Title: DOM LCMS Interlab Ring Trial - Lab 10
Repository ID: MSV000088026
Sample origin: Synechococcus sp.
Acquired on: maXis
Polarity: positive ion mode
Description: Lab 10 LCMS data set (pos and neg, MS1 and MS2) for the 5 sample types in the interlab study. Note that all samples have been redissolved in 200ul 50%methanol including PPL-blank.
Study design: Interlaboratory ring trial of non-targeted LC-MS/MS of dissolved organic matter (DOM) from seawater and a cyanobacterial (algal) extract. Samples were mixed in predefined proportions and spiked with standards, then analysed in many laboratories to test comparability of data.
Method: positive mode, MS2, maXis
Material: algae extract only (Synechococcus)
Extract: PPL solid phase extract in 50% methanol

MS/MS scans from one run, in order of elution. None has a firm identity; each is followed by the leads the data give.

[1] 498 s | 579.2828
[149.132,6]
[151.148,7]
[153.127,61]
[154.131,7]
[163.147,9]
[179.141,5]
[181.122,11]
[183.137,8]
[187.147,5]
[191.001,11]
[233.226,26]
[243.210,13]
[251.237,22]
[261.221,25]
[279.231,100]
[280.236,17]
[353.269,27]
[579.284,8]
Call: Small ions: 163.147 C12H19+, 153.127 C10H17O+, 151.148 C11H19+.

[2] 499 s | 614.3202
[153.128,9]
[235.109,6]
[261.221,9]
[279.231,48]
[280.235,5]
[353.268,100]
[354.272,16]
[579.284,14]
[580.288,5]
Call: Tentative composition C27H52NO12S+. Estimated probability 0.53.

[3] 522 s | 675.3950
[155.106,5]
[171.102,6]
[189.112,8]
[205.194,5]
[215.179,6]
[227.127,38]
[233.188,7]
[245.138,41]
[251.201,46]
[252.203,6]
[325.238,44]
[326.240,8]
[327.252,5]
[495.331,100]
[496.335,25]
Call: Losses from the precursor: C6H12O6 to 495.331. Tentative composition C34H59O13+. This ion alone may not settle the call. Estimated probability 0.77.

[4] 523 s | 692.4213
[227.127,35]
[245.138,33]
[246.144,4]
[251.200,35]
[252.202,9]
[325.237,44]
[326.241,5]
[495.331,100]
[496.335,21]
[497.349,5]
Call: C34H62NO13+; most likely C34H58O13 as [M+NH4]+. No structure assigned. Estimated probability 0.75.

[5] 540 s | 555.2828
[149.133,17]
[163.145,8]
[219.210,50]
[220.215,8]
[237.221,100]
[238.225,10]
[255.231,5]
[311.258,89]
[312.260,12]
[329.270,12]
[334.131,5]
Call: A weak lead: SQMG 16:1, C25H46O11S, [M+H]+. Estimated probability 0.67.

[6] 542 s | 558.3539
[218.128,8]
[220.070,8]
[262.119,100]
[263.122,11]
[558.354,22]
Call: Ranked ion formulas (unconfirmed): C31H48N3O6+ (score 0.51, explains 92%). The first would be C31H47N3O6 as [M+H]+.

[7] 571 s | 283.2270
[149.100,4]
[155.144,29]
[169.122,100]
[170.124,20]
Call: Small ions: 169.122 C10H17O2+. Ranked ion formulas (unconfirmed): C17H31O3+ (score 0.64, explains 50%).

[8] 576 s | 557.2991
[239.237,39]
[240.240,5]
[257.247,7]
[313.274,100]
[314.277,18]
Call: A weak lead: SQMG 16:0, C25H48O11S, [M+H]+. Estimated probability 0.65.

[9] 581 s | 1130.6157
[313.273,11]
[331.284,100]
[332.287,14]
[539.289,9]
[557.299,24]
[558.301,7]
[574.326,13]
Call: A weak lead: SQMG 16:0, C25H48O11S, [2M+NH4]+. This ion alone may not settle the call. Estimated probability 0.61.

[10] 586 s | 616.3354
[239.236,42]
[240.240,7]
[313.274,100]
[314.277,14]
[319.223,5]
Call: Tentative composition C27H54NO12S+. Estimated probability 0.66.

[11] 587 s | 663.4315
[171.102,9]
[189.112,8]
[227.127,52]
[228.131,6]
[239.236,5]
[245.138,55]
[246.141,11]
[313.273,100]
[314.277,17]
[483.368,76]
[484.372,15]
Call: Losses from the precursor: C6H12O6 to 483.368. C34H63O12+; most likely C34H62O12 as [M+H]+. No structure assigned. Estimated probability 0.80.

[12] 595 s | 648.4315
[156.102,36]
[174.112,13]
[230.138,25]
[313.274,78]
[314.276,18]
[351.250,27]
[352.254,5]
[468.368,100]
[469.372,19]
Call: Losses from the precursor: C6H12O6 to 468.368. Small ions: 156.102 C8H14NO2+.

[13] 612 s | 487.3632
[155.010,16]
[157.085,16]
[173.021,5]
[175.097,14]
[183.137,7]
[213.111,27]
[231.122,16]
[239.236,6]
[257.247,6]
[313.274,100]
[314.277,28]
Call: Tentative composition C27H51O7+.

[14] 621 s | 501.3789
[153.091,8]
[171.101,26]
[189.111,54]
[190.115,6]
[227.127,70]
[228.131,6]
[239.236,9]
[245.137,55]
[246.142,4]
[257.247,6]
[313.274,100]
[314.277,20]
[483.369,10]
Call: Tentative composition C28H53O7+.

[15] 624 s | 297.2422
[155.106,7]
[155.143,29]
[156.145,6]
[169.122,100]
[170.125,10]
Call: Tentative composition C18H33O3+. Estimated probability 0.84.

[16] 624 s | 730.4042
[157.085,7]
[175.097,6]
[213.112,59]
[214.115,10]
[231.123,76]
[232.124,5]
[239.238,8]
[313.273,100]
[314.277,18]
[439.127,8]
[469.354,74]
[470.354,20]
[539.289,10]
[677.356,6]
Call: Tentative composition C33H64NO14S+. Likely class: Glycerolipids. Estimated probability 0.90.

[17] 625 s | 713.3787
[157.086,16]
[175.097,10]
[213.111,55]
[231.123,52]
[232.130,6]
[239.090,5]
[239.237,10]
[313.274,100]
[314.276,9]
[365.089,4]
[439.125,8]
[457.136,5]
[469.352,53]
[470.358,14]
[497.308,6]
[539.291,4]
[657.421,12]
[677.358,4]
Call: A weak lead: SQDG 24:1;O2, C33H60O14S, [M+H]+. This ion alone may not settle the call. Estimated probability 0.53.

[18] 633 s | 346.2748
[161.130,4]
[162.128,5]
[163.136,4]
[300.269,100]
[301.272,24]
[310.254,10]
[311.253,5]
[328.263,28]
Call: Losses from the precursor: H2O to 328.263, CH2O2 to 300.269. Ranked ion formulas (unconfirmed): C22H36NO2+ (score 0.93, explains 43%). The first would be C22H35NO2 as [M+H]+.

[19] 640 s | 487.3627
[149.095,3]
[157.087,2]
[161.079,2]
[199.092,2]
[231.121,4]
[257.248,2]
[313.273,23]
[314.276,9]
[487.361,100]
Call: Tentative composition C27H51O7+.

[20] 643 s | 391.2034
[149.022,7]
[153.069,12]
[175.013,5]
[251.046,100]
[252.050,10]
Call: Tentatively Isodecyl diphenyl phosphate, CC(C)CCCCCCCOP(=O)(Oc1ccccc1)Oc1ccccc1 (C22H31O4P, [M+H]+). Likely class: Organic phosphoric acids and derivatives. Estimated probability 0.61.
Chance of each structure for C22H31O4P [M+H]+: Isodecyl diphenyl phosphate, CC(C)CCCCCCCOP(=O)(Oc1ccccc1)Oc1ccccc1, p=61% | decyl diphenyl phosphate, CCCCCCCCCCOP(=O)(Oc1ccccc1)Oc1ccccc1, p=11% | not listed, p=28%

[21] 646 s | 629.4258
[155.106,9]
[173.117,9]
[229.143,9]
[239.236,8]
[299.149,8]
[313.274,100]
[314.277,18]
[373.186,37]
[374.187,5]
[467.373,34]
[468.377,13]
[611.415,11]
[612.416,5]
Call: Losses from the precursor: H2O to 611.415, C6H10O5 to 467.373. Tentative composition C34H61O10+.

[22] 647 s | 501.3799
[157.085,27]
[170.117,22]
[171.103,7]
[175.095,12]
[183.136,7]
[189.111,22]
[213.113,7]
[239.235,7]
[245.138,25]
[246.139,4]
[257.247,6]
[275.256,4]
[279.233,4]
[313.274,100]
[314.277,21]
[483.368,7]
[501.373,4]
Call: Small ions: 170.117 C9H16NO2+. Ranked ion formulas (unconfirmed): C29H49N4O3+ (score 0.19, explains 78%).

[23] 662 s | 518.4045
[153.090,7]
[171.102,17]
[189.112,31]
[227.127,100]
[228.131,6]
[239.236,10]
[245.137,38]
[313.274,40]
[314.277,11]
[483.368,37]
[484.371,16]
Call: Tentative composition C28H56NO7+.

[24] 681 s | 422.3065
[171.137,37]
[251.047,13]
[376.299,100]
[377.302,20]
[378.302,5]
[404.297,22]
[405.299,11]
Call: Losses from the precursor: CH2O2 to 376.299. Ranked ion formulas (unconfirmed): C28H40NO2+ (score 0.70, explains 47%). The first would be C28H39NO2 as [M+H]+.

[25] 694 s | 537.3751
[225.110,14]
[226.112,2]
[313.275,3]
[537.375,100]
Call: Tentative composition C29H54NaO7+. Estimated probability 0.86.
